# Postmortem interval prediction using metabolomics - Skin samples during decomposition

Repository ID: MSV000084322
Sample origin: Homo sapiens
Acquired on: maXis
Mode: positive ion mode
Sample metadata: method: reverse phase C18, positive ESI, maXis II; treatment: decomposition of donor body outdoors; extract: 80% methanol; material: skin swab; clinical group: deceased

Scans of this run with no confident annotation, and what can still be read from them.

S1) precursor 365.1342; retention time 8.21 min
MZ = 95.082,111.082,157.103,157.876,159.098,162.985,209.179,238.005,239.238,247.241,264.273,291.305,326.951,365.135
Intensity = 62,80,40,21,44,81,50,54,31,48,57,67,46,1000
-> Composition C20H22NaO5+; not identified further. Another ion of the same compound would help confirm this.

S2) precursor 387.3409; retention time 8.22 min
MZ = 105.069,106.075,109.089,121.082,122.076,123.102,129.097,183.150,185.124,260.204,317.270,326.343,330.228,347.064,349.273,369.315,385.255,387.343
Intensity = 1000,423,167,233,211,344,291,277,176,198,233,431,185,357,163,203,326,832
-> Best ion formula, uncertain: C26H44NO+. What was isolated is the M+1 isotope of that ion.

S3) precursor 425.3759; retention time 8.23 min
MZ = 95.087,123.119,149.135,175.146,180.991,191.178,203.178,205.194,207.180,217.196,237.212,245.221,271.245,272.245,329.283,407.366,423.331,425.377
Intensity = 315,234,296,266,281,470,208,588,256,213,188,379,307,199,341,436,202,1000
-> Composition C30H49O+; not identified further.

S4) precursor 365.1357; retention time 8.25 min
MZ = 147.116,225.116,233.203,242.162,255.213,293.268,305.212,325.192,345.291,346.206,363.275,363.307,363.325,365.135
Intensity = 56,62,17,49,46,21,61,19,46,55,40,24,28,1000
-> Best ion formula, uncertain: C20H22NaO5+. Another ion of the same compound would help confirm this.

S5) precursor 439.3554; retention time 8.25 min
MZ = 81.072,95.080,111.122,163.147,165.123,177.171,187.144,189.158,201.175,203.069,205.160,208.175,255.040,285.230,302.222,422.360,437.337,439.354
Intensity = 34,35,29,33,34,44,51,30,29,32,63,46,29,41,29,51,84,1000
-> Best ion formula, uncertain: C30H47O2+. This scan alone may not settle the call.

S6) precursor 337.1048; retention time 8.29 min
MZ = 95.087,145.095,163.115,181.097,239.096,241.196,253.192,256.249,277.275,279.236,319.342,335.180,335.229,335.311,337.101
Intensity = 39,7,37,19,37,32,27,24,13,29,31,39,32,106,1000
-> Best ion formula, uncertain: C18H18NaO5+. Another ion of the same compound would help confirm this.

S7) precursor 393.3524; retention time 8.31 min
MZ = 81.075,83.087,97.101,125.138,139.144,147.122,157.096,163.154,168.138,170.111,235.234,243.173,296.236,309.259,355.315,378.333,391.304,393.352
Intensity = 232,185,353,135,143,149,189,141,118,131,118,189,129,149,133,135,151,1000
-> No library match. No formula scored well. By mass alone: 163.154 C6H19N4O+, 97.101 C7H13+, 83.087 C6H11+.

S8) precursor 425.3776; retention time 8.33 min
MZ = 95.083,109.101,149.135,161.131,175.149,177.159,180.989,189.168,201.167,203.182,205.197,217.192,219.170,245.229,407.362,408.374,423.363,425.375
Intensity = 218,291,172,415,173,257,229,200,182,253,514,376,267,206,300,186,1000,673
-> Composition C30H49O+; not identified further.
